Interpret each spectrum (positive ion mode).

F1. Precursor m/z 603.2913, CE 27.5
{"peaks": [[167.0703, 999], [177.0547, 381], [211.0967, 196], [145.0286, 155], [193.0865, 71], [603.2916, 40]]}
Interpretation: Formula candidates: C31H43N2O10+ (score 0.46, explains 94%).

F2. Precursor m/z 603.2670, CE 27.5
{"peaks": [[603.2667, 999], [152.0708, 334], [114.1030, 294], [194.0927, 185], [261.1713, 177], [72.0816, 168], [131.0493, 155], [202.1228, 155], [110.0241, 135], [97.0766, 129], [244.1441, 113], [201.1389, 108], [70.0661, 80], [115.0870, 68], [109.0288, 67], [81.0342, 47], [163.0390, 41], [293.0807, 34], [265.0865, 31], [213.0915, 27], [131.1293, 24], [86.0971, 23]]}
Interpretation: Fragments with one fitting formula: 152.0708 C8H10NO2+, 131.1293 C5H15N4+, 115.0870 C5H11N2O+, 114.1030 C5H12N3+, 110.0241 C5H4NO2+, 109.0288 C6H5O2+, 97.0766 C5H9N2+, 86.0971 C5H12N+, 81.0342 C5H5O+.

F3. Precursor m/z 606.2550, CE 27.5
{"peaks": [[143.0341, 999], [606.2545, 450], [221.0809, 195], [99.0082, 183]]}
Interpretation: Formula candidates: C30H40NO12+ (score 0.73, explains 89%). Assuming C30H40NO12+: fragments: 221.0809 C12H13O4+, 143.0341 C6H7O4+, 99.0082 C4H3O3+.

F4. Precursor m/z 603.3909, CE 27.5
{"peaks": [[186.0915, 999, "C12H12NO+"], [603.3904, 867, "precursor"], [187.0992, 405, "C12H13NO+•"], [218.1414, 400, "C13H18N2O+•"], [160.0758, 363, "C10H10NO+"], [359.2331, 110, "C21H31N2O3+"], [144.0809, 90, "C10H10N+"], [217.1330, 80, "C13H17N2O+"], [163.0391, 59, "C9H7O3+"], [585.3814, 56, "C36H49N4O3+ loss of H2O"], [70.0660, 54, "C4H8N+"], [72.0816, 47, "C4H10N+"], [217.0984, 43, "C12H13N2O2+"], [220.0969, 36], [170.0966, 35], [245.1645, 32], [328.1907, 31], [84.0814, 30], [58.0659, 26], [222.1130, 23], [174.0913, 21]]}
Interpretation: Tentative composition C36H51N4O4+. (p = 0.51).

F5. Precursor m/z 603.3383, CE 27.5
{"peaks": [[125.0964, 999, "C8H13O+"], [227.1279, 801, "C12H19O4+"], [97.1018, 794, "C7H13+"], [415.2328, 565, "C21H35O8+"], [189.1120, 363, "C9H17O4+"], [397.2213, 318], [153.0910, 303, "C9H13O2+"], [107.0860, 249, "C8H11+"], [585.3256, 248], [567.3179, 241, "C30H47O10+ loss of 2 H2O"], [83.0861, 229, "C6H11+"], [171.1017, 215, "C9H15O3+"], [55.0553, 194, "C4H7+"], [135.0809, 132, "C9H11O+"], [67.0550, 122, "C5H7+"], [79.0549, 114, "C6H7+"], [93.0704, 58, "C7H9+"], [549.3022, 58], [81.0706, 53, "C6H9+"], [245.1379, 45, "C12H21O5+"], [227.1494, 44], [143.1070, 41, "C8H15O2+"]]}
Interpretation: Tentative composition C30H51O12+.

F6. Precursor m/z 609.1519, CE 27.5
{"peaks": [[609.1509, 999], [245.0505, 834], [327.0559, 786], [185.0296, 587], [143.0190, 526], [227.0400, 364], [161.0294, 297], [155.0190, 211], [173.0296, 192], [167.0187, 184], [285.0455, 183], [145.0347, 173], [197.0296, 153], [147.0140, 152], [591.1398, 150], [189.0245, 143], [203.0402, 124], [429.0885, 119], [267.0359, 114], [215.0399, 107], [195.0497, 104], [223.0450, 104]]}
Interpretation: Precursor loses C6H12O6 to 429.0885, C12H20O10 to 285.0455.

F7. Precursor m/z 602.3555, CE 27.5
{"peaks": [[602.3557, 999, "precursor"], [70.0660, 867, "C4H8N+"], [86.0971, 465, "C5H12N+"], [308.1968, 301, "C16H26N3O3+"], [72.0816, 238, "C4H10N+"], [248.1280, 146, "C14H18NO3+"], [167.0703, 102, "C9H11O3+"], [209.1283, 100, "C11H17N2O2+"], [138.1280, 98, "C9H16N+"], [202.1231, 94, "C13H16NO+"], [169.1335, 79, "C9H17N2O+"], [115.0868, 77, "C5H11N2O+"], [503.2884, 73, "C26H39N4O6+ loss of C5H9NO"], [231.1013, 72, "C14H15O3+"], [264.2069, 56, "C15H26N3O+"], [197.1287, 54, "C10H17N2O2+"], [98.0608, 52, "C5H8NO+"], [84.0814, 51, "C5H10N+"], [434.2281, 46, "C22H32N3O6+"], [193.0862, 45, "C11H13O3+"], [137.0715, 44, "C7H9N2O+"], [406.2338, 41, "C21H32N3O5+"]]}
Interpretation: Tentative composition C31H48N5O7+. (p = 0.60).

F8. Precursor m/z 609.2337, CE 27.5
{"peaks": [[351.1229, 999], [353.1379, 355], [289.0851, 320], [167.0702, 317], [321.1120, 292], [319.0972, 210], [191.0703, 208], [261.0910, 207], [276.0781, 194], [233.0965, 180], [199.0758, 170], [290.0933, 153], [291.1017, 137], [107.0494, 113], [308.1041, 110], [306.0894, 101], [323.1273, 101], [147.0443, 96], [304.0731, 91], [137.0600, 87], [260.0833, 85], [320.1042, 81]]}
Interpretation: Fragments with one fitting formula: 137.0600 C8H9O2+, 107.0494 C7H7O+.

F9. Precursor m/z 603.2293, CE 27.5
{"peaks": [[265.1434, 999, "C15H21O4+"], [173.1325, 237, "C13H17+"], [159.1169, 151, "C12H15+"], [119.0858, 137, "C9H11+"], [165.0910, 115, "C10H13O2+"], [205.1226, 102, "C13H17O2+"], [219.1377, 95, "C14H19O2+"], [201.1275, 89, "C14H17O+"], [133.1013, 86, "C10H13+"], [163.0754, 77, "C10H11O2+"], [187.1119, 70, "C13H15O+"], [85.0291, 62, "C4H5O2+"], [131.0858, 62, "C10H11+"], [105.0706, 57, "C8H9+"], [95.0863, 56, "C7H11+"], [123.0812, 52, "C8H11O+"], [145.1009, 52, "C11H13+"], [107.0860, 50, "C8H11+"], [247.1325, 50, "C15H19O3+"], [147.0802, 49, "C10H11O+"], [135.0808, 44, "C9H11O+"], [141.0184, 41, "C6H5O4+"]]}
Interpretation: Tentative composition C27H39O15+. (p = 0.84).

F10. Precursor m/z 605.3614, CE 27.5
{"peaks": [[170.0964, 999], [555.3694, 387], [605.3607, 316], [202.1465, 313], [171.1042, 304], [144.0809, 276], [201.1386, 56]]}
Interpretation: Fragments with one fitting formula: 170.0964 C12H12N+, 144.0809 C10H10N+.

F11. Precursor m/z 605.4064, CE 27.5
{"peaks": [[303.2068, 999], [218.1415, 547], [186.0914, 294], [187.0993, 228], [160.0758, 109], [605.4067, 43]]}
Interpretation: The ion at 303.2068 would be the monomer if this is a proton-bound dimer. Formula candidates: C36H53N4O4+ (score 0.15, explains 100%).

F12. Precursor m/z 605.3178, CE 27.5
{"peaks": [[321.2422, 999, "C20H33O3+"], [339.2534, 802, "C20H35O4+"], [303.2319, 670, "C20H31O2+"], [145.1016, 646, "C11H13+"], [357.2643, 629, "C20H37O5+"], [131.0854, 496, "C10H11+"], [95.0860, 472, "C7H11+"], [285.2209, 428, "C20H29O+"], [159.1169, 384, "C12H15+"], [105.0704, 376, "C8H9+"], [85.0292, 374, "C4H5O2+"], [147.1168, 355, "C11H15+"], [173.1325, 333, "C13H17+"], [291.2314, 333, "C19H31O2+"], [171.1169, 324, "C13H15+"], [157.1006, 313, "C12H13+"], [109.1015, 309, "C8H13+"], [273.2206, 308], [107.0860, 293, "C8H11+"], [133.1010, 287, "C10H13+"], [113.0963, 280, "C7H13O+"], [161.1328, 269, "C12H17+"]]}
Interpretation: Tentative composition C29H49O13+. (p = 0.58).

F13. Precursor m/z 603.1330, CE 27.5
{"peaks": [[559.1431, 999, "C25H28NaO13+ loss of CO2"], [603.1340, 281, "precursor"], [277.0004, 50], [174.9688, 37], [198.9693, 37], [234.9905, 34], [186.9686, 32], [397.0431, 28], [585.0725, 24]]}
Interpretation: Tentative composition C26H28NaO15+. (p = 0.79).

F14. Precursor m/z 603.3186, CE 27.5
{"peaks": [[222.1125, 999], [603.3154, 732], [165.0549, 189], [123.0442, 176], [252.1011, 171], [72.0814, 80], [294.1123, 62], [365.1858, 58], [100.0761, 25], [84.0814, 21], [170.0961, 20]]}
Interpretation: Fragments with one fitting formula: 123.0442 C7H7O2+, 72.0814 C4H10N+. Formula candidates: C34H43N4O6+ (score 0.12, explains 85%).

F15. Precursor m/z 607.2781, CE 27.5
{"peaks": [[607.2746, 999, "precursor"], [589.2661, 590, "C32H37N4O7+ loss of H2O"], [301.1182, 420, "C16H17N2O4+"], [164.0708, 328, "C9H10NO2+"], [263.1028, 286, "C13H15N2O4+"], [287.1028, 253, "C15H15N2O4+"], [452.1815, 235, "C24H26N3O6+"], [261.0872, 220, "C13H13N2O4+"], [305.1127, 215, "C15H17N2O5+"], [245.0921, 181, "C13H13N2O3+"], [408.1917, 167, "C23H26N3O4+"], [138.0915, 138, "C8H12NO+"], [470.1902, 116], [444.2140, 115, "C23H30N3O6+"], [222.1127, 109, "C12H16NO3+"], [426.2051, 103], [406.1760, 86, "C23H24N3O4+"], [136.0759, 78, "C8H10NO+"], [366.1809, 78, "C21H24N3O3+"], [122.0602, 76, "C7H8NO+"], [230.0823, 76, "C13H12NO3+"], [434.1741, 75, "C26H26O6+•"]]}
Interpretation: C32H39N4O8+; most likely C32H38N4O8 as [M+H]+. No structure assigned. (p = 0.80).

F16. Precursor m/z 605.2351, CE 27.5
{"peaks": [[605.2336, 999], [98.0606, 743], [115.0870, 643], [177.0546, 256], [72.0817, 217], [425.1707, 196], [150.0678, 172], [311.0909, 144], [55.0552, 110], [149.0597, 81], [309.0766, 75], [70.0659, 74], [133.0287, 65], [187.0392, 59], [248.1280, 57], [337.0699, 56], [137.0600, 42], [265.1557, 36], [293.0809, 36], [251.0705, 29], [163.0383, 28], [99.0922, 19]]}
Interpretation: Precursor loses C6H12O6 to 425.1707. Fragments with one fitting formula: 137.0600 C8H9O2+, 115.0870 C5H11N2O+, 98.0606 C5H8NO+.

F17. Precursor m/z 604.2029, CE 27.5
{"peaks": [[604.2026, 999, "precursor"], [276.0867, 750, "C14H14NO5+"], [322.0920, 743, "C15H16NO7+"], [248.0919, 392, "C13H14NO4+"], [233.0447, 341, "C12H9O5+"], [304.0815, 272, "C15H14NO6+"], [147.0442, 268, "C9H7O2+"], [56.0504, 195, "C3H6N+"], [258.0760, 189, "C14H12NO4+"], [205.0494, 149, "C11H9O4+"], [442.1493, 116, "C23H24NO8+"], [233.0801, 79], [191.0704, 78, "C11H11O3+"], [207.0287, 77, "C10H7O5+"], [209.0820, 72, "C11H13O4+"], [259.0607, 61, "C14H11O5+"], [260.0927, 57, "C14H14NO4+"], [232.0971, 48, "C13H14NO3+"], [179.0345, 47, "C9H7O4+"], [192.0785, 47], [114.0555, 46, "C5H8NO2+"], [170.0967, 46, "C12H12N+"]]}
Interpretation: C29H34NO13+; most likely C29H33NO13 as [M+H]+. No structure assigned. (p = 0.85).

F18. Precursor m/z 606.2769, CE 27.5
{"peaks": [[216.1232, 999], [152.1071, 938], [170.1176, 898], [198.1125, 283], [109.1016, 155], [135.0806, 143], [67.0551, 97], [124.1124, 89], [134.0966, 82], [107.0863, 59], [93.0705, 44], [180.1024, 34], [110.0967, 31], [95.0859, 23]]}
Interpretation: Formula candidates: C27H44NO14+ (score 0.77, explains 88%). Assuming C27H44NO14+: assigned ions: 216.1232 C10H18NO4+, 198.1125 C10H16NO3+, 170.1176 C9H16NO2+, 152.1071 C9H14NO+, 135.0806 C9H11O+, 109.1016 C8H13+, 107.0863 C8H11+, 93.0705 C7H9+, 67.0551 C5H7+.

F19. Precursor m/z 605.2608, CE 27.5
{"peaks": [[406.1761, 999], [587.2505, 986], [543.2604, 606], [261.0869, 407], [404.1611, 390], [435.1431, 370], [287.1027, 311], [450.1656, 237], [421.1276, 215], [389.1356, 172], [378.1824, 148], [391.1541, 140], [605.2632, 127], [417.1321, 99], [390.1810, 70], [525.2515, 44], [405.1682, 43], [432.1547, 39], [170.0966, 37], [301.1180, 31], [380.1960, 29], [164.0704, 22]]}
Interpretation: Precursor loses H2O to 587.2505. Formula candidates: C32H37N4O8+ (score 0.34, explains 100%).

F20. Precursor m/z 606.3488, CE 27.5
{"peaks": [[125.0963, 999, "C8H13O+"], [227.1277, 839, "C12H19O4+"], [401.2171, 707, "C20H33O8+"], [83.0863, 675, "C6H11+"], [97.1017, 594, "C7H13+"], [571.3110, 584, "C29H47O11+ loss of H2O + NH3"], [553.2998, 524, "C29H45O10+ loss of 2 H2O + NH3"], [189.1124, 480, "C9H17O4+"], [213.1122, 403, "C11H17O4+"], [415.2329, 284, "C21H35O8+"], [111.0808, 281, "C7H11O+"], [153.0911, 265, "C9H13O2+"], [55.0552, 259, "C4H7+"], [171.1013, 256, "C9H15O3+"], [175.0965, 247, "C8H15O4+"], [157.0860, 220, "C8H13O3+"], [383.2067, 189, "C20H31O7+"], [139.0757, 177, "C8H11O2+"], [107.0859, 171, "C8H11+"], [67.0551, 122, "C5H7+"], [397.2235, 117, "C21H33O7+"], [245.1386, 116, "C12H21O5+"]]}
Interpretation: Tentative composition C29H52NO12+.

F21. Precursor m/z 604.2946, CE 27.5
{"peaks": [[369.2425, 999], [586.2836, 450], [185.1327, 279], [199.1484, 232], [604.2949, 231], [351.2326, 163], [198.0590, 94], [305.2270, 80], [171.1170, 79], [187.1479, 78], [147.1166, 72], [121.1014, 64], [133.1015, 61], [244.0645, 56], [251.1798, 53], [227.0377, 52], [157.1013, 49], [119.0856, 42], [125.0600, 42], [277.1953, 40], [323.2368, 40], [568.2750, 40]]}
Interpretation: Precursor loses H2O to 586.2836. Formula candidates: C32H46NO8S+ (score 0.90, explains 100%). Assuming C32H46NO8S+: peaks explained: 586.2836 C32H44NO7S+, 568.2750 C32H42NO6S+, 369.2425 C24H33O3+, 351.2326 C24H31O2+, 323.2368 C23H31O+, 305.2270 C23H29+, 277.1953 C21H25+, 251.1798 C19H23+, 244.0645 C10H14NO4S+, 227.0377 C10H11O4S+, 199.1484 C15H19+, 198.0590 C9H12NO2S+, 187.1479 C14H19+, 185.1327 C14H17+, 171.1170 C13H15+, 157.1013 C12H13+, 147.1166 C11H15+, 133.1015 C10H13+, 125.0600 C7H9O2+, 121.1014 C9H13+, 119.0856 C9H11+.

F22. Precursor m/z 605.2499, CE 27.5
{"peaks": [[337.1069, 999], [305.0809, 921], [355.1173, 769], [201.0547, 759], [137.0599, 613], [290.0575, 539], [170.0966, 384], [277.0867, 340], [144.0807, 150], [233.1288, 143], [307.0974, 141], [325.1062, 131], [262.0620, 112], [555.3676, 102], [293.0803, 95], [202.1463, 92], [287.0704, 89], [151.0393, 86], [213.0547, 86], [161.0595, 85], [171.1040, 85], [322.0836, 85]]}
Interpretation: Fragments with one fitting formula: 170.0966 C12H12N+, 144.0807 C10H10N+. Formula candidates: C33H37N2O9+ (score 0.22, explains 93%).

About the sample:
Source given for the study: Selaginella moellendorffii
Mass spectrometer: Q Exactive
Study: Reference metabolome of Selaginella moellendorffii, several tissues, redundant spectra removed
